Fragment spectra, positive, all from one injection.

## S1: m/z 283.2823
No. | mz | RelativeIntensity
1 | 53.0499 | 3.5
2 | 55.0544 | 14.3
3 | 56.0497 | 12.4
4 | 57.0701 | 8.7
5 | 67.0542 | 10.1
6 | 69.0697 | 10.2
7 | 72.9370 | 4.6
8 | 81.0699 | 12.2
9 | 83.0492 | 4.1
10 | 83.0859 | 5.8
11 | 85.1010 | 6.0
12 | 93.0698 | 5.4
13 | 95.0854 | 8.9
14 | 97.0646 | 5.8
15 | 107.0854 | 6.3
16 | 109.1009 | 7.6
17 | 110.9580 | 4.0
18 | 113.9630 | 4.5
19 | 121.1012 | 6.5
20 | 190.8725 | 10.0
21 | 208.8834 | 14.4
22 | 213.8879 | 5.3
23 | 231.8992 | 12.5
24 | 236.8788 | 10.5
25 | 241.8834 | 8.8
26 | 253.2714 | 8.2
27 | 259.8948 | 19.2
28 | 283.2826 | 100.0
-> Ion formula probably C18H36NO+. What was isolated is the M+1 isotope of that ion. Confidence 0.87. tR 409 s.

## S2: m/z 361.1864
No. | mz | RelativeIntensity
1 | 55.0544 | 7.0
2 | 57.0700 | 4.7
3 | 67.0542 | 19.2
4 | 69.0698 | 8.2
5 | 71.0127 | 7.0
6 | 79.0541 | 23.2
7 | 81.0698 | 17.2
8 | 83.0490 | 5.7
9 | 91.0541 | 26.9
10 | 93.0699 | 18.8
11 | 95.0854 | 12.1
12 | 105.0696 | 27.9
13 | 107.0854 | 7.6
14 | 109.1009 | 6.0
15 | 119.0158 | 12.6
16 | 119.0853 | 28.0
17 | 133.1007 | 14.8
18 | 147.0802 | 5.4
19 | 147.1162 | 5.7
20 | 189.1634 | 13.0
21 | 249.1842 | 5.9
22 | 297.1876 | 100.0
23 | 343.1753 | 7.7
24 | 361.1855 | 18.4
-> Small ions: 147.1162 C11H15+, 133.1007 C10H13+, 119.0853 C9H11+, 109.1009 C8H13+, 107.0854 C8H11+, 105.0696 C8H9+, 95.0854 C7H11+, 93.0699 C7H9+, 91.0541 C7H7+, 83.0490 C5H7O+, 81.0698 C6H9+, 79.0541 C6H7+, 71.0127 C3H3O2+, 69.0698 C5H9+, 67.0542 C5H7+, 55.0544 C4H7+. Often a marker: 91.0541 (benzyl or tropylium); isomers are possible. Formula candidates: C18H33O3S2+ 0.16. tR 410 s.

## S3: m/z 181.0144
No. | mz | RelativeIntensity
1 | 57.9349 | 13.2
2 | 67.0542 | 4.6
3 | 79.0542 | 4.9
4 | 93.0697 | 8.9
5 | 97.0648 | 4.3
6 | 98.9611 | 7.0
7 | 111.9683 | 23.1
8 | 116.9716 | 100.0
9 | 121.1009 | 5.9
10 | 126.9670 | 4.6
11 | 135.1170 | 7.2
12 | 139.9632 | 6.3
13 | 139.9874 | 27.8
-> Likely inorganic or metal-containing ion. Confidence 0.80. tR 411 s.

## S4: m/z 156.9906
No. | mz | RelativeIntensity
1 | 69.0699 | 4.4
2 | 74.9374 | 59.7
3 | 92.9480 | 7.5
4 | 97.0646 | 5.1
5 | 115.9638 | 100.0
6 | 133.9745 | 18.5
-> Likely inorganic or metal-containing ion. Confidence 0.80. tR 412 s.

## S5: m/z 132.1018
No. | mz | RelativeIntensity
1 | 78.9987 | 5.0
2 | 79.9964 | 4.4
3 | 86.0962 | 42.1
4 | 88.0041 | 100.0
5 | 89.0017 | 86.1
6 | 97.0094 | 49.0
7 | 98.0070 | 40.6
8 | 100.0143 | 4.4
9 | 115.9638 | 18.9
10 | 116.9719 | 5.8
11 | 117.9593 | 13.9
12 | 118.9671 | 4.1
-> Ion formula C6H14NO2+; adduct and structure open. Much of the strong signal is not assigned to this ion. tR 415 s.

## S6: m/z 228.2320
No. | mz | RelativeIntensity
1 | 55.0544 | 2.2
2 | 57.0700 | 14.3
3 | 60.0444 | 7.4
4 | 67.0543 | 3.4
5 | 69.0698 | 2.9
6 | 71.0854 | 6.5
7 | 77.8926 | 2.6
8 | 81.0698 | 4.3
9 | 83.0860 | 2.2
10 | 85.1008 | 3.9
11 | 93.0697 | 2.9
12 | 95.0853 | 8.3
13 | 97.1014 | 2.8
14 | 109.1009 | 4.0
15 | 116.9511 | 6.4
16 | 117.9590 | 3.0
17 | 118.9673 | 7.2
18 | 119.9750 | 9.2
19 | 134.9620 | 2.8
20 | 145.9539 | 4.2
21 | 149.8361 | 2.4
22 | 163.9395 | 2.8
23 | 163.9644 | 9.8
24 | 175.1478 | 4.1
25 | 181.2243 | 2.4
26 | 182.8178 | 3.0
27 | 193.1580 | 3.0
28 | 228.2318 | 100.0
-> C14H30NO+; most likely C14H29NO as [M+H]+. No structure assigned. Confidence 0.82. tR 416 s.
Structure candidates for C14H29NO [M+H]+, most likely first: N-dodecylacetamide, CCCCCCCCCCCCNC(C)=O, p=0.48 | other, p=0.52
Peaks: m/z 55.0544 C4H7+ | m/z 57.0700 C4H9+ | m/z 60.0444 C2H6NO+ | m/z 67.0543 C5H7+ | m/z 69.0698 C5H9+ | m/z 71.0854 C5H11+ | m/z 81.0698 C6H9+ | m/z 83.0860 C6H11+ | m/z 85.1008 C6H13+ | m/z 93.0697 C7H9+ | m/z 95.0853 C7H11+ | m/z 97.1014 C7H13+ | m/z 109.1009 C8H13+ | m/z 228.2318 precursor

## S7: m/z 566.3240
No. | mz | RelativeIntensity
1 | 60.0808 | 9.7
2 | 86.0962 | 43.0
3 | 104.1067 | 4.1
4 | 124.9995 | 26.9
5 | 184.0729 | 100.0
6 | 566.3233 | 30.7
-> Tentatively the lipid PC 22:5 (C30H50NO8P, [M+H-H2O]+). Confidence 0.51. tR 416 s.
Peaks: m/z 60.0808 C3H10N+ | m/z 86.0962 C5H12N+ | m/z 104.1067 C5H14NO+ | m/z 124.9995 C2H6O4P+ | m/z 184.0729 C5H15NO4P+ | m/z 566.3233 precursor

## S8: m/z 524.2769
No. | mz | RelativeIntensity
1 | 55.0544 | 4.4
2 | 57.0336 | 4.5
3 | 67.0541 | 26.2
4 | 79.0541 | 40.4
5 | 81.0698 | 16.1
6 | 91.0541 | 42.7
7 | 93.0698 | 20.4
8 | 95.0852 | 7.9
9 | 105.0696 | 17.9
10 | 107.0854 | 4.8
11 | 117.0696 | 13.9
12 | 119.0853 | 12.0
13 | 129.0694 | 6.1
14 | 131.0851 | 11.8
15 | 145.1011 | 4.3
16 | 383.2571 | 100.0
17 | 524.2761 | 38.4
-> Losses from the precursor: C2H8NO4P to 383.2571. Formula candidates: C27H43NO7P+ 0.83. If right, neutral C27H42NO7P, [M+H]+. Assuming C27H43NO7P+: fragment formulas: 383.2571 C25H35O3+, 145.1011 C11H13+, 131.0851 C10H11+, 129.0694 C10H9+, 119.0853 C9H11+, 117.0696 C9H9+, 107.0854 C8H11+, 105.0696 C8H9+, 95.0852 C7H11+, 93.0698 C7H9+, 91.0541 C7H7+, 81.0698 C6H9+, 79.0541 C6H7+, 67.0541 C5H7+, 57.0336 C3H5O+, 55.0544 C4H7+. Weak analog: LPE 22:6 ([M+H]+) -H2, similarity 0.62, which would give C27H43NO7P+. tR 417 s.

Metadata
Sample origin: Mus musculus
Instrument: Q Exactive
Title: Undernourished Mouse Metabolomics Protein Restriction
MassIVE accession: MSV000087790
